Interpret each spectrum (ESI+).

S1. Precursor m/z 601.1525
133.1006[2][C10H13+] 178.9310[1] 191.1428[1][C13H19O+] 209.1531[1][C13H21O2+] 293.0414[7][C15H10NaO5+] 293.1860[2] 331.0992[12][C12H20NaO9+] 423.2334[6] 455.0970[1] 601.1519[100][C27H30NaO14+ (precursor)]
Interpretation: Likely Rhoifolin, CC1OC(OC2C(Oc3cc(O)c4c(=O)cc(-c5ccc(O)cc5)oc4c3)OC(CO)C(O)C2O)C(O)C(O)C1O or a close isomer (C27H30O14, [M+Na]+). Estimated probability 0.78. Retention time: 277 s.
Ranked candidates for C27H30O14 [M+Na]+: 7% Rhoifolin, CC1OC(OC2C(Oc3cc(O)c4c(=O)cc(-c5ccc(O)cc5)oc4c3)OC(CO)C(O)C2O)C(O)C(O)C1O; 6% Isorhoifolin, CC1OC(OCC2OC(Oc3cc(O)c4c(=O)cc(-c5ccc(O)cc5)oc4c3)C(O)C(O)C2O)C(O)C(O)C1O; 87% not listed

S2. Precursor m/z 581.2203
53.0205[2] 62.8932[2] 75.8938[2] 109.0606[2] 132.9562[3] 192.1283[2] 204.1648[2] 207.0823[2] 287.0543[14][C15H11O6+] 289.9659[2] 353.1399[5] 363.0879[5] 365.1035[4] 419.1671[41][C20H28NaO8+] 503.5427[3] 581.2195[100][C26H38NaO13+ (precursor)]
Interpretation: Ion formula probably C26H38NaO13+. Estimated probability 0.87. Retention time: 274 s.

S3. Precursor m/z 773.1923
85.0287[2] 110.8744[1] 163.0388[100][C9H7O3+] 181.0502[2] 287.0546[84][C15H11O6+] 296.0064[2] 307.0803[9][C15H15O7+] 325.0908[5][C15H17O8+] 435.9426[2] 449.1063[6][C21H21O11+] 465.0834[2] 530.3752[2] 550.2854[2] 611.1385[17][C30H27O14+] 688.8203[1]
Interpretation: [M+H]+ of C36H36O19; a weak lead is O=C(C=Cc1ccc(O)c(O)c1)OCC1OC(Oc2c(-c3ccc(O)cc3)oc3cc(OC4OC(CO)C(O)C(O)C4O)cc(O)c3c2=O)C(O)C(O)C1O or something close to it. Class: Flavonoids. Estimated probability 0.53. Retention time: 274 s.
Ranked candidates for C36H36O19 [M+H]+: 9% O=C(C=Cc1ccc(O)c(O)c1)OCC1OC(Oc2c(-c3ccc(O)cc3)oc3cc(OC4OC(CO)C(O)C(O)C4O)cc(O)c3c2=O)C(O)C(O)C1O; 3% O=C(C=Cc1ccc(O)c(O)c1)OCC1OC(Oc2cc(O)c3c(=O)c(OC4OC(CO)C(O)C(O)C4O)c(-c4ccc(O)cc4)oc3c2)C(O)C(O)C1O (in silico); 88% not listed

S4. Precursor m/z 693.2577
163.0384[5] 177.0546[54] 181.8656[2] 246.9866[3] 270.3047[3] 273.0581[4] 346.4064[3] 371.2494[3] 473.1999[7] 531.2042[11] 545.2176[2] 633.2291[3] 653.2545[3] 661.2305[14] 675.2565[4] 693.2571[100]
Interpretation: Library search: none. No confident formula. Mass differences fit CH4O to 661.2305, C6H10O5 to 531.2042. Retention time: 273 s.

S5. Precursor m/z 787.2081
109.0286[2] 145.0282[3] 177.0545[100][C10H9O3+] 195.0649[2] 253.1422[1] 287.0546[52][C15H11O6+] 321.0968[10][C16H17O7+] 339.1084[4][C16H19O8+] 449.1060[2] 625.1542[10][C31H29O14+]
Interpretation: [M+H]+ of C37H38O19; a weak lead is COc1cc(C=CC(=O)OCC2OC(Oc3c(-c4ccc(O)cc4)oc4cc(OC5OC(CO)C(O)C(O)C5O)cc(O)c4c3=O)C(O)C(O)C2O)ccc1O or something close to it. Class: Flavonoids. Estimated probability 0.53. Retention time: 274 s.
Ranked candidates for C37H38O19 [M+H]+: 9% COc1cc(C=CC(=O)OCC2OC(OC3C(Oc4c(-c5ccc(O)cc5)oc5cc(O)cc(O)c5c4=O)OC(CO)C(O)C3O)C(O)C(O)C2O)ccc1O; 5% COc1cc(C=CC(=O)OCC2OC(Oc3c(-c4ccc(O)cc4)oc4cc(OC5OC(CO)C(O)C(O)C5O)cc(O)c4c3=O)C(O)C(O)C2O)ccc1O; 5% COc1cc(C=CC(=O)OC2C(Oc3cc(O)c4c(=O)c(OC5OC(CO)C(O)C(O)C5O)c(-c5ccc(O)cc5)oc4c3)OC(CO)C(O)C2O)ccc1O; 4% Allivictoside F, COc1cc(C=CC(=O)OC2C(Oc3c(-c4ccc(O)cc4)oc4cc(OC5OC(CO)C(O)C(O)C5O)cc(O)c4c3=O)OC(CO)C(O)C2O)ccc1O; 77% not listed

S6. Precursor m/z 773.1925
111.8406[2] 163.0388[80][C9H7O3+] 188.1524[2] 287.0547[100][C15H11O6+] 307.0793[8] 325.0925[4][C15H17O8+] 368.2067[2] 449.1066[5][C21H21O11+] 611.1365[13][C30H27O14+]
Interpretation: [M+H]+ of C36H36O19; a weak lead is O=C(C=Cc1ccc(O)c(O)c1)OCC1OC(Oc2c(-c3ccc(O)cc3)oc3cc(OC4OC(CO)C(O)C(O)C4O)cc(O)c3c2=O)C(O)C(O)C1O or something close to it. Class: Flavonoids. Estimated probability 0.53. Retention time: 273 s.
Ranked candidates for C36H36O19 [M+H]+: 9% O=C(C=Cc1ccc(O)c(O)c1)OCC1OC(Oc2c(-c3ccc(O)cc3)oc3cc(OC4OC(CO)C(O)C(O)C4O)cc(O)c3c2=O)C(O)C(O)C1O; 3% O=C(C=Cc1ccc(O)c(O)c1)OCC1OC(Oc2cc(O)c3c(=O)c(OC4OC(CO)C(O)C(O)C4O)c(-c4ccc(O)cc4)oc3c2)C(O)C(O)C1O (in silico); 88% not listed

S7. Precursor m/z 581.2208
119.8576[1] 136.0281[1] 277.0909[1] 287.0548[23][C15H11O6+] 299.1102[11][C12H20NaO7+] 403.1719[2][C20H28NaO7+] 408.7233[2] 419.1666[5][C20H28NaO8+] 538.4089[2] 581.2200[100][C26H38NaO13+ (precursor)]
Interpretation: Ion formula probably C26H38NaO13+. Estimated probability 0.80. Retention time: 271 s.

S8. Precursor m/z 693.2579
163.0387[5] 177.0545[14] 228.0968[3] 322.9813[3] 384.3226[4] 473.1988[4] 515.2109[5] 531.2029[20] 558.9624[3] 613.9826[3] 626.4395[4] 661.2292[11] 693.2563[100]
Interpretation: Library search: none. Formula candidates: C28H46NaO18+ (score 0.21, explains 81%). Mass differences fit CH4O to 661.2292, C6H10O5 to 531.2029. Retention time: 272 s.

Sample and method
Source: Platycodon grandiflorus
Mass spectrometer: Orbitrap Fusion
Study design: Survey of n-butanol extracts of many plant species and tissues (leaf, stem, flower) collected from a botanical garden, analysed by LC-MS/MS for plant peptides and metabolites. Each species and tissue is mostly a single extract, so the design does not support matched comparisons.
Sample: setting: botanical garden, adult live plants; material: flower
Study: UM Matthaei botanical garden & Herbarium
Keywords: Plant peptides
